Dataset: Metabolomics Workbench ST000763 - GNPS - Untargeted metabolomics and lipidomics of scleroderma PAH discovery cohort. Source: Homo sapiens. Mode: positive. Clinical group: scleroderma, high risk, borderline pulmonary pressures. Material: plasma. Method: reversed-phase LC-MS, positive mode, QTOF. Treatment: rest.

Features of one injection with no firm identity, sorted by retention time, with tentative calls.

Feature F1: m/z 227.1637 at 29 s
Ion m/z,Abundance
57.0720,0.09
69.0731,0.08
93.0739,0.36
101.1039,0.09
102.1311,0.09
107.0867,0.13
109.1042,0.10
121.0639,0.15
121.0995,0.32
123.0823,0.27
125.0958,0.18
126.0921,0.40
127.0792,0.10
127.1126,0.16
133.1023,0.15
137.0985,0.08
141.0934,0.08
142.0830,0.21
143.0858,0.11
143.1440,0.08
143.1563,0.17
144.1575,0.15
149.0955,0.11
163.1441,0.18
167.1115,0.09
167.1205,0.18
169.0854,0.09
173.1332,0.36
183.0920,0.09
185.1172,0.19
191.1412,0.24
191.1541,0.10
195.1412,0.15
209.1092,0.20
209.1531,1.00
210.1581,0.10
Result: Mass differences fit H2O to 209.1531, C3H6 to 185.1172, 3 H2O to 173.1332. Small ions: 143.1440 C9H19O+, 127.1126 C8H15O+, 107.0867 C8H11+.

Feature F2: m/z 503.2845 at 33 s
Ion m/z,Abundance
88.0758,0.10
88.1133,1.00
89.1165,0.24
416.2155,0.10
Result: Small ions: 88.1133 C5H14N+, 88.0758 C4H10NO+.

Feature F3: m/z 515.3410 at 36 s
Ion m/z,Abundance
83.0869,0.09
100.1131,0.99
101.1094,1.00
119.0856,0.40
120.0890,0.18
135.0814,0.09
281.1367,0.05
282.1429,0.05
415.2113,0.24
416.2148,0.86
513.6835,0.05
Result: Small ions: 135.0814 C9H11O+, 119.0856 C9H11+, 100.1131 C6H14N+, 83.0869 C6H11+.

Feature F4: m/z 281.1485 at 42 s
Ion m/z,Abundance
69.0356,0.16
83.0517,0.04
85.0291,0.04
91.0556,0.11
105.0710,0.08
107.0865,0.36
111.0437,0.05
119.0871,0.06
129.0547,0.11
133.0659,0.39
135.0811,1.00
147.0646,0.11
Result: Small ions: 107.0865 C8H11+. Candidate ion formulas, none certain: C14H21N2O4+, score 0.36.

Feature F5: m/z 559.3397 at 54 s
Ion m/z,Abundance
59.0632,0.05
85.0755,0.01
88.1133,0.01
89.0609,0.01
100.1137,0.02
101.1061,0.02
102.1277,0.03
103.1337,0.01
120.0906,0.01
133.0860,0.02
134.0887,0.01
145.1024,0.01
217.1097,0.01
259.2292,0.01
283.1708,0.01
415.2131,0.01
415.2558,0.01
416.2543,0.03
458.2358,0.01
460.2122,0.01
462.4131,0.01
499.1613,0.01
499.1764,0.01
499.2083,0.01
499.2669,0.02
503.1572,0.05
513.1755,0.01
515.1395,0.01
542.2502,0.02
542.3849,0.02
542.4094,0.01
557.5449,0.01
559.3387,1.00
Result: Small ions: 145.1024 C11H13+, 102.1277 C6H16N+, 89.0609 C4H9O2+, 88.1133 C5H14N+, 85.0755 C4H9N2+. Often a marker: 89.0609 (polyethylene glycol unit); isomers are possible.

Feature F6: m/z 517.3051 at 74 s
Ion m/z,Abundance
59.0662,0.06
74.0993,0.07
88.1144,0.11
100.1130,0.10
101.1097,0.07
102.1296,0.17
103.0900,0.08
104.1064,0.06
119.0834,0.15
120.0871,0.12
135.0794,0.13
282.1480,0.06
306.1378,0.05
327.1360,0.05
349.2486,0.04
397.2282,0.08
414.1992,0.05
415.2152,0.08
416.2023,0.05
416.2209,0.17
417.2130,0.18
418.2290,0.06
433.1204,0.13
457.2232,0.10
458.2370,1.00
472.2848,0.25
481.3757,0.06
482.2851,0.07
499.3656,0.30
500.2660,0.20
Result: Mass differences fit CH3NO to 472.2848. Small ions: 104.1064 C5H14NO+, 100.1130 C6H14N+.

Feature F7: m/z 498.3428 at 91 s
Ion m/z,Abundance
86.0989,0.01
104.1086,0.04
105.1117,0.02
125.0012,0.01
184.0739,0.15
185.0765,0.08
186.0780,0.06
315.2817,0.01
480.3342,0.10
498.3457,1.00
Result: Best ion formula, uncertain: C24H51NO7P+. The selected precursor is its M+2 isotope peak.

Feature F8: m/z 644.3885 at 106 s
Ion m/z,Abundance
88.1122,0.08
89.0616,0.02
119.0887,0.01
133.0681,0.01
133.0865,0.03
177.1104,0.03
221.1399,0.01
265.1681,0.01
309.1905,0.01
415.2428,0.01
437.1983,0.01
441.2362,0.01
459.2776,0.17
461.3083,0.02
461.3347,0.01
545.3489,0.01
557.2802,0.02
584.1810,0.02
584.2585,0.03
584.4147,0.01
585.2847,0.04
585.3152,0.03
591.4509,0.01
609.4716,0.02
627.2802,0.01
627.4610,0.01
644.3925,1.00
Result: Mass differences fit C3H9N to 585.3152. Small ions: 88.1122 C5H14N+.

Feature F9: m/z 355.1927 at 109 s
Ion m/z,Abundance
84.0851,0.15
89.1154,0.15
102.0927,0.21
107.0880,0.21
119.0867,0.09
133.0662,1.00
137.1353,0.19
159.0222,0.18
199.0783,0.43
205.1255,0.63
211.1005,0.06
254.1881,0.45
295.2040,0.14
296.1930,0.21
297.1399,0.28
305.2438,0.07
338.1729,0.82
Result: Small ions: 119.0867 C9H11+, 102.0927 C5H12NO+.

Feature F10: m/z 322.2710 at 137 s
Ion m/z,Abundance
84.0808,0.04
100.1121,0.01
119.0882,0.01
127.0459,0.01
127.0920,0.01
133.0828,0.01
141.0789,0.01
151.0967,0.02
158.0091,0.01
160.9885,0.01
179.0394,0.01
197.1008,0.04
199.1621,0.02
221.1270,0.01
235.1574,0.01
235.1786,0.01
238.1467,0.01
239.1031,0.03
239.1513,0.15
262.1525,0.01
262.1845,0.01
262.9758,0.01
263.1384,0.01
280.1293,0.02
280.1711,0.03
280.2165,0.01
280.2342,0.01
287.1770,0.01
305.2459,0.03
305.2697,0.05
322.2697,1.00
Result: Mass differences fit NH3 to 305.2459. Small ions: 100.1121 C6H14N+, 84.0808 C5H10N+. Often a marker: 84.0808 (lysine or pipecolate immonium); isomers are possible.

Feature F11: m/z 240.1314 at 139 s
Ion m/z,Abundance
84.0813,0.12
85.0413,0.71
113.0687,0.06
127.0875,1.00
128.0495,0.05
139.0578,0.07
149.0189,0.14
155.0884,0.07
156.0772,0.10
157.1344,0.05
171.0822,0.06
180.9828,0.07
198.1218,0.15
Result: Mass differences fit C2H2O to 198.1218. Small ions: 157.1344 C8H17N2O+, 127.0875 C6H11N2O+, 84.0813 C5H10N+.

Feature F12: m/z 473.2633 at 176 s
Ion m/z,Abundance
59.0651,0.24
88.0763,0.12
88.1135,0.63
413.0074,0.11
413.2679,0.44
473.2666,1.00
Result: Small ions: 88.1135 C5H14N+, 88.0763 C4H10NO+.

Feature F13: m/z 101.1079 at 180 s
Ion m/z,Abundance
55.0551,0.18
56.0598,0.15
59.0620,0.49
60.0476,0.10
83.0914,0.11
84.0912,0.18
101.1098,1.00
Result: Mass differences fit C3H6 to 59.0620. Small ions: 55.0551 C4H7+.

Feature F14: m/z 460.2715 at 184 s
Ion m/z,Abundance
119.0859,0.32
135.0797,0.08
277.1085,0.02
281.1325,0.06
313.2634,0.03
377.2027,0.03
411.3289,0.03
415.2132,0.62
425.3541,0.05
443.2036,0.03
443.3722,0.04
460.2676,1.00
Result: Best ion formula, uncertain: C26H38NO6+.
Annotated peaks: m/z 119.0859 C9H11+; m/z 135.0797 C9H11O+; m/z 277.1085 C15H17O5+; m/z 415.2132 C24H31O6+ (loss of C2H7N); m/z 460.2676 C26H38NO6+ precursor

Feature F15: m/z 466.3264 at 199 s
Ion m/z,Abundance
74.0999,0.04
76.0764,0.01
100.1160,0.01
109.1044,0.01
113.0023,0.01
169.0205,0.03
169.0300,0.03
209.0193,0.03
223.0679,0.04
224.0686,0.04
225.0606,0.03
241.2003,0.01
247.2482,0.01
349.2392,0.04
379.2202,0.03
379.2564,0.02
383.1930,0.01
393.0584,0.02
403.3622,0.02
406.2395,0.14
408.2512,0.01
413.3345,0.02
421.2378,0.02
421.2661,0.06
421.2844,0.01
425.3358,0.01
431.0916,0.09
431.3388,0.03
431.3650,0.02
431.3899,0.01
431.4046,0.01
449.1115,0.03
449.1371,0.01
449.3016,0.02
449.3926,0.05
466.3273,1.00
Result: Mass differences fit NH3 to 449.3016. Small ions: 76.0764 C3H10NO+.

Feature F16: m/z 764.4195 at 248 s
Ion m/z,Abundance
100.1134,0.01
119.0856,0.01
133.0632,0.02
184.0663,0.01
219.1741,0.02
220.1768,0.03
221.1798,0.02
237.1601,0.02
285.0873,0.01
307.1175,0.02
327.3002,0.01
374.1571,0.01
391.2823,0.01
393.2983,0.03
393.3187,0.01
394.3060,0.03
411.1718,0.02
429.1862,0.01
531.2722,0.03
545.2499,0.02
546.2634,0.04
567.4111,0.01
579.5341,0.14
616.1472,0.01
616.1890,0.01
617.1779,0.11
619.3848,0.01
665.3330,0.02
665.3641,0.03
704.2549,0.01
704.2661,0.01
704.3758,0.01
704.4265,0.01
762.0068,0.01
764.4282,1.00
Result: Small ions: 119.0856 C9H11+, 100.1134 C6H14N+.
